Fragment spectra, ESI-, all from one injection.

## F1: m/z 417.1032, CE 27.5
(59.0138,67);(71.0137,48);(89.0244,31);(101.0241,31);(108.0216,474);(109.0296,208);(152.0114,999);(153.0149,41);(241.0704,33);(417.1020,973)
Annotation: By mass alone: 109.0296 C6H5O2-, 59.0138 C2H3O2-.

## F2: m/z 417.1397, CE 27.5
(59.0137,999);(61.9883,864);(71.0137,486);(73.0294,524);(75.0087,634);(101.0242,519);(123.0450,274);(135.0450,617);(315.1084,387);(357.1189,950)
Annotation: Best ion formula, uncertain: C18H25O11-. Estimated probability 0.82.
Peak assignments: 357.1189 C16H21O9- (C2H4O2 lost) | 315.1084 C14H19O8- (C4H6O3 lost) | 135.0450 C8H7O2- | 123.0450 C7H7O2- | 101.0242 C4H5O3- | 75.0087 C2H3O3- | 73.0294 C3H5O2- | 71.0137 C3H3O2- | 59.0137 C2H3O2-

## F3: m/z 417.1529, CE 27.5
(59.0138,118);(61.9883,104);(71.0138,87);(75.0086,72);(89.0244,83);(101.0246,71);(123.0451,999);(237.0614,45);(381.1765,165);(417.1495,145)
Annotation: Precursor loses HCl to 381.1765. By mass alone: 123.0451 C7H7O2-, 101.0246 C4H5O3-, 89.0244 C3H5O3-, 75.0086 C2H3O3-, 71.0138 C3H3O2-, 59.0138 C2H3O2-.

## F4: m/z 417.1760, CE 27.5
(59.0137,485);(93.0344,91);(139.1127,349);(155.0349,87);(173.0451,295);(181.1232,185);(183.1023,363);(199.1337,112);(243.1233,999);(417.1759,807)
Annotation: Composition C19H29O10-; not identified further. Estimated probability 0.93.
Peak assignments: 417.1759 C19H29O10- (precursor) | 199.1337 C11H19O3- | 183.1023 C10H15O3- | 181.1232 C11H17O2- | 173.0451 C7H9O5- | 155.0349 C7H7O4- | 139.1127 C9H15O- | 93.0344 C6H5O- | 59.0137 C2H3O2-

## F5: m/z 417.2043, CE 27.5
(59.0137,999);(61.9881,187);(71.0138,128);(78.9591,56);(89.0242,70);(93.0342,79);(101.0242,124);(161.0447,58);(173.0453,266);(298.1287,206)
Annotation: By mass alone: 101.0242 C4H5O3-, 89.0242 C3H5O3-, 71.0138 C3H3O2-, 59.0137 C2H3O2-.

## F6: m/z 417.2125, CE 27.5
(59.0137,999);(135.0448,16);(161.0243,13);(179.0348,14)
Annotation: Best ion formula, uncertain: C20H33O9-. Estimated probability 0.53.
Peak assignments: 59.0137 C2H3O2-

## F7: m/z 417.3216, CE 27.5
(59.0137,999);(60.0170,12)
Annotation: Best ion formula, uncertain: C23H45O6-. Estimated probability 0.63.
Peak assignments: 59.0137 C2H3O2-

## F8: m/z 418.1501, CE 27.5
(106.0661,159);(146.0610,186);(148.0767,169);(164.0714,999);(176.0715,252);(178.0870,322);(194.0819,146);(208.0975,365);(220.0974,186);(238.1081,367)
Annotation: By mass alone: 148.0767 C9H10NO-, 106.0661 C7H8N-.

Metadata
Species named by the depositors: Osmanthus fragrans
Instrument: Q Exactive
Project: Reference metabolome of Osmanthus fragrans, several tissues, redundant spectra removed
